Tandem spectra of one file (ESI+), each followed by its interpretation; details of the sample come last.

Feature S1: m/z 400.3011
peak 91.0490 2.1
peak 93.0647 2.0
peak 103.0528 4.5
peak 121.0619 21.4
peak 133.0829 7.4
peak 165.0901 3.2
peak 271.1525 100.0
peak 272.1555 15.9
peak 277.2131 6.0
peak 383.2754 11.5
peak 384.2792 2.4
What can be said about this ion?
[M+NH4]+ of C22H38O5; best candidate, uncertain: Triton X-45(n=4), CC(C)(C)CC(C)(C)c1ccc(OCCOCCOCCOCCO)cc1. Likely class: Benzene and substituted derivatives. (p = 0.52). Retention 1442 s.
Possible structures for C22H38O5 [M+NH4]+ (probability): 0.52 Triton X-45(n=4), CC(C)(C)CC(C)(C)c1ccc(OCCOCCOCCOCCO)cc1; 0.03 CCCCCC(C)(C)c1ccc(OCCOCCOCCOCCO)cc1; 0.45 none of these
Fragment ions: 103.0528 C8H7+; 271.1525 C14H23O5+; 383.2754 C22H39O5+ loss of NH3

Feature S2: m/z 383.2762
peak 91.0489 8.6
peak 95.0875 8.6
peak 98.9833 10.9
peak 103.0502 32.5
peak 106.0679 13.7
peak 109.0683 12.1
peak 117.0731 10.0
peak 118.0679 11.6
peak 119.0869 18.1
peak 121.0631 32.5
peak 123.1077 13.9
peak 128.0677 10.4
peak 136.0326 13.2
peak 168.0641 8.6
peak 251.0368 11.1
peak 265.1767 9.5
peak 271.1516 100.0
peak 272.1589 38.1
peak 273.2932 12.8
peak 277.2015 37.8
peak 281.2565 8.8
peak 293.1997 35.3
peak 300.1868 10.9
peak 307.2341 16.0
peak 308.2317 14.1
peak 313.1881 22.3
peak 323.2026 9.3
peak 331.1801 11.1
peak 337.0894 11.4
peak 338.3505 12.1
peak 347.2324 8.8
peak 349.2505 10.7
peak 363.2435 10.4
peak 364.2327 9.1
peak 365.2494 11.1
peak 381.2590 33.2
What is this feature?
Ion formula probably C22H39O5+. This ion alone may not settle the call. Some main peaks are unassigned, so the spectrum may be mixed. Retention 1443 s.

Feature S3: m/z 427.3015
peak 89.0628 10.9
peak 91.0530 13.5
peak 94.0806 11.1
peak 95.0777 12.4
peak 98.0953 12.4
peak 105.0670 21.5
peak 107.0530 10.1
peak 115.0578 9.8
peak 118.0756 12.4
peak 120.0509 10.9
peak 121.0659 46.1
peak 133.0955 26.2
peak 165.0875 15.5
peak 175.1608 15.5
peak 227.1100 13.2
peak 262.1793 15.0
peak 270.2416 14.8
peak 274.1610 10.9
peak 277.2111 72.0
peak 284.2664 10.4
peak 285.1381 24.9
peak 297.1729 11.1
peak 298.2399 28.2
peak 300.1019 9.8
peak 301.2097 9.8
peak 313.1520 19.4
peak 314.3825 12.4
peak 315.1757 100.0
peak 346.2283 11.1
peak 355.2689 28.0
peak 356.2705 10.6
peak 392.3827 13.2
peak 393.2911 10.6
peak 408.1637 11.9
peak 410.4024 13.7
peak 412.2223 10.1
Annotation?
Ion formula probably C24H43O6+. This ion alone may not settle the call. Some main peaks are unassigned, so the spectrum may be mixed. Retention 1441 s.

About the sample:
Organism or sample type: Bacteria (unidentified marine isolate)
Mass spectrometer: micrOTOF-Q II
Run details: extract: ethyl acetate; insecticidal activity class: C; method: C18 reverse phase, ESI positive, micrOTOF-Q II; material: bacterial culture extract; medium: A1 liquid medium
Study: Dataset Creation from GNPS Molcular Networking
